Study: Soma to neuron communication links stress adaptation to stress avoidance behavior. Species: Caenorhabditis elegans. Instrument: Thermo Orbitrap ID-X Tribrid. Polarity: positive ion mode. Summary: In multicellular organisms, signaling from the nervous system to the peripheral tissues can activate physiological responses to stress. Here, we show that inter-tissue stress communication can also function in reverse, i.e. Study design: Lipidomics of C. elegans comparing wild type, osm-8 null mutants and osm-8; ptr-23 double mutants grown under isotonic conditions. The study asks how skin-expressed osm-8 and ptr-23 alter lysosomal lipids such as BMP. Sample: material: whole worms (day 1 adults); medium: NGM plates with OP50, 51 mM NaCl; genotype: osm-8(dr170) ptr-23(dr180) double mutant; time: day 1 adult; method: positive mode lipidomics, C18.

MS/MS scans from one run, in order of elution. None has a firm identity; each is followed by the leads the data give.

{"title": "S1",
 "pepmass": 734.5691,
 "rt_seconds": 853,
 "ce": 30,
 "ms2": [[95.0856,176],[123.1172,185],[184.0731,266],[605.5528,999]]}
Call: The ion is C40H81NO8P+. The spectrum may be mixed.

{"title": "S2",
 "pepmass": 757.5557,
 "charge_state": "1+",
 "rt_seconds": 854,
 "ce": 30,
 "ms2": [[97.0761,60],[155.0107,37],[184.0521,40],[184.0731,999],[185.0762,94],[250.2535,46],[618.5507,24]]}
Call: The ion is C42H79NO8P+. Class: Glycerophospholipids. What was isolated is the M+1 isotope of that ion.

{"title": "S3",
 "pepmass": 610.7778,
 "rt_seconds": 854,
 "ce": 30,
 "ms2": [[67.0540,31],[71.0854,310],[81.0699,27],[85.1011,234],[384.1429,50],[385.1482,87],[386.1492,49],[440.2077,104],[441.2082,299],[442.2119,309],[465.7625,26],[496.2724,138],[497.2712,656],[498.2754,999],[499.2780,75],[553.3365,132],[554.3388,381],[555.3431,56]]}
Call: Fragments with one fitting formula: 85.1011 C6H13+, 71.0854 C5H11+. Formula: undetermined. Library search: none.

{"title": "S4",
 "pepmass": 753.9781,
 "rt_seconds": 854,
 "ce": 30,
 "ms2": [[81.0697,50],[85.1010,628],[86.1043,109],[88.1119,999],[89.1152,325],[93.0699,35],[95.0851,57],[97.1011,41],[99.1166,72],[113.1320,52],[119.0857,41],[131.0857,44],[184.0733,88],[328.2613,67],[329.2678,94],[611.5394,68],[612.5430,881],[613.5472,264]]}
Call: Fragments with one fitting formula: 113.1320 C8H17+, 99.1166 C7H15+, 95.0851 C7H11+, 88.1119 C5H14N+, 85.1010 C6H13+, 81.0697 C6H9+. Formula: undetermined. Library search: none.

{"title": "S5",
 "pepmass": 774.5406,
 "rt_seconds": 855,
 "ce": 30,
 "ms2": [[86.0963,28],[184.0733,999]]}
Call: Best ion formula, uncertain: C43H78NNaO7P+. Another ion of the same compound would help confirm this. The spectrum may be mixed.

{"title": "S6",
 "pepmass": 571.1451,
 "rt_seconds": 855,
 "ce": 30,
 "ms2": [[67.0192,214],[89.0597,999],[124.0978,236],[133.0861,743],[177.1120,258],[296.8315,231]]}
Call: Fragments with one fitting formula: 133.0861 C6H13O3+, 89.0597 C4H9O2+. Possible markers: 133.0861 (polyethylene glycol unit), 89.0597 (polyethylene glycol unit). Formula: undetermined. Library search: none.

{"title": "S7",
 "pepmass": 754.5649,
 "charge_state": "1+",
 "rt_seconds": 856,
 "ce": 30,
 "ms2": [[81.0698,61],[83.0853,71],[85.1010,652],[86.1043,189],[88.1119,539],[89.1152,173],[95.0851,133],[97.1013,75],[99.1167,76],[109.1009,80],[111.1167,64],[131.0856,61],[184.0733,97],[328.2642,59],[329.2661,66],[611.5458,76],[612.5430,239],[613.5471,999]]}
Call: Best ion formula, uncertain: C43H79NO7P+. What was isolated is the M+2 isotope of that ion.

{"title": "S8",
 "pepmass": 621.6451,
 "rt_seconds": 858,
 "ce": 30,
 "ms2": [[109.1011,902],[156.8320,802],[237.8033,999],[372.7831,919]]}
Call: Reads as inorganic or metal-containing ion.

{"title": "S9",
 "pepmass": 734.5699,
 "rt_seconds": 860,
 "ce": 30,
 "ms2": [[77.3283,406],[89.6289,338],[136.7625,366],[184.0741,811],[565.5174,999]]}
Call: The ion is C40H81NO8P+. This scan alone may not settle the call. The spectrum may be mixed.

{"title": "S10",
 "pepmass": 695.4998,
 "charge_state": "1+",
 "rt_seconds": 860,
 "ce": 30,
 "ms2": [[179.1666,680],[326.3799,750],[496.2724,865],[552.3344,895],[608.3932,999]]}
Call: Best ion formula, uncertain: C38H73NaO7P+. Another ion of the same compound would help confirm this. Some main peaks are unassigned, so the spectrum may be mixed.

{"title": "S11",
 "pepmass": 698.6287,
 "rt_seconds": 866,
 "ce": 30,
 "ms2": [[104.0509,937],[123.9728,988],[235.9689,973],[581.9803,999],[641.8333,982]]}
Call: Reads as inorganic or metal-containing ion.

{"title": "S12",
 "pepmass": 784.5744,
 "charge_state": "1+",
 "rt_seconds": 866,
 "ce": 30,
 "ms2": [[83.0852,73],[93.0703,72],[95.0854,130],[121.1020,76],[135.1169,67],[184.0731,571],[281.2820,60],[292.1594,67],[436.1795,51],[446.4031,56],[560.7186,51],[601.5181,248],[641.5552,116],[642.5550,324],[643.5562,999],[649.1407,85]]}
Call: Fragments with one fitting formula: 135.1169 C10H15+, 95.0854 C7H11+, 83.0852 C6H11+. Formula: undetermined. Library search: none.

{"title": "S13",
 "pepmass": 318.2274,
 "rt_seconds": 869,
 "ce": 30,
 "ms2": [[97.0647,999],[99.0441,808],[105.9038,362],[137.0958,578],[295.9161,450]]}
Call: Best ion formula, uncertain: C16H32NO5+. The spectrum may be mixed.
Annotated peaks: 137.0958 C9H13O+; 99.0441 C5H7O2+; 97.0647 C6H9O+

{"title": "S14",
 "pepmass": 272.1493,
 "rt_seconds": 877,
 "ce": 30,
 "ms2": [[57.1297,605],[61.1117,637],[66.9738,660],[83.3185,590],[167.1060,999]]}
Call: The ion is C13H22NO5+. Another ion of the same compound would help confirm this. Some main peaks are unassigned, so the spectrum may be mixed. The spectrum may be mixed.

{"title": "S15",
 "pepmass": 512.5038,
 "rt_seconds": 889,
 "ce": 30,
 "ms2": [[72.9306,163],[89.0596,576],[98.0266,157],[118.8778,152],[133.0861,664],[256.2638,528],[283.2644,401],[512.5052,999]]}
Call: Best ion formula, uncertain: C32H66NO3+. This scan alone may not settle the call. The spectrum may be mixed.
Annotated peaks: 512.5052 C32H66NO3+ precursor; 256.2638 C16H34NO+

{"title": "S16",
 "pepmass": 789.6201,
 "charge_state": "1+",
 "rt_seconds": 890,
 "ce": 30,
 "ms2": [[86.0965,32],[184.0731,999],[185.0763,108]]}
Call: Likely the lipid PC 36:1 (C44H86NO8P, [M+H]+). What was isolated is the M+1 isotope of that ion.

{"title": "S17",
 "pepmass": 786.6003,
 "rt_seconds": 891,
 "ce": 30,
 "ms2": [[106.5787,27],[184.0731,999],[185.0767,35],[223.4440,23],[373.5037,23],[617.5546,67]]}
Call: The ion is C44H85NO8P+. Class: Glycerophospholipids.
Annotated peaks: 184.0731 C5H15NO4P+

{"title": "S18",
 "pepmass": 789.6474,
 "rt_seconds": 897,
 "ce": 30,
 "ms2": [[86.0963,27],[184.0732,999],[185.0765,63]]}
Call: Best ion formula, uncertain: C44H90N2O7P+. The spectrum may be mixed.
Annotated peaks: 184.0732 C5H15NO4P+

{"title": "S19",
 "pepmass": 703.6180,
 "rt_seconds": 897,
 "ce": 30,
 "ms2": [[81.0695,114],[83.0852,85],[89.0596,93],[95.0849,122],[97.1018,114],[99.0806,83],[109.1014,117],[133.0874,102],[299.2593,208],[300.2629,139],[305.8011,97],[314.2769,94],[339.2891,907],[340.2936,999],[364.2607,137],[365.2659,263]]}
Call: Fragments with one fitting formula: 109.1014 C8H13+, 99.0806 C6H11O+, 95.0849 C7H11+, 89.0596 C4H9O2+, 83.0852 C6H11+, 81.0695 C6H9+. Formula: undetermined. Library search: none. The spectrum may be mixed.

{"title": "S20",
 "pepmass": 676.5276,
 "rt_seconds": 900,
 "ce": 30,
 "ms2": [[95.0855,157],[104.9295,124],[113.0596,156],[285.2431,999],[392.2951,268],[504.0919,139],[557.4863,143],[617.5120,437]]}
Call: Fragments with one fitting formula: 113.0596 C6H9O2+, 95.0855 C7H11+. Formula: undetermined. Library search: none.

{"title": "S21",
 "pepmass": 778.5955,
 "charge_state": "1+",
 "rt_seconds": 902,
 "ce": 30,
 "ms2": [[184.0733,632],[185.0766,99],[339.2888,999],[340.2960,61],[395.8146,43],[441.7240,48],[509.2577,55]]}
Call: Likely the lipid PS O-36:0 (C42H84NO9P, [M+H]+).
Annotated peaks: 339.2888 C21H39O3+; 184.0733 C5H15NO4P+

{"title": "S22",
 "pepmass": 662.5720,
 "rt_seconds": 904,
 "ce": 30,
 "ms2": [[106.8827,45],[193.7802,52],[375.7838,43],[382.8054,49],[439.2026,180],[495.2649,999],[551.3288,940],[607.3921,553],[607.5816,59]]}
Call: The ion is C41H76NO5+. Some main peaks are unassigned, so the spectrum may be mixed.

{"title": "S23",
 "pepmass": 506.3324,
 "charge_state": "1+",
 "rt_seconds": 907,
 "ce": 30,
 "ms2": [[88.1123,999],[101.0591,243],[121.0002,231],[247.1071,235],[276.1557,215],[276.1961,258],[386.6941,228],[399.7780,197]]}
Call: Fragments with one fitting formula: 101.0591 C5H9O2+, 88.1123 C5H14N+. Formula: undetermined. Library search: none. The spectrum may be mixed.

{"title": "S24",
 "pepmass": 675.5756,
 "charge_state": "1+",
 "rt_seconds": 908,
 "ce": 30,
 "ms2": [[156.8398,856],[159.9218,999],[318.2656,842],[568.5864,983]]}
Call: Reads as inorganic or metal-containing ion.

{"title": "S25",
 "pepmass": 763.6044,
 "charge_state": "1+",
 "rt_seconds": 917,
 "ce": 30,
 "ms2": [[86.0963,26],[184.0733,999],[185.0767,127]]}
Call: Likely the lipid PC 34:0 (C42H84NO8P, [M+H]+). What was isolated is the M+1 isotope of that ion.
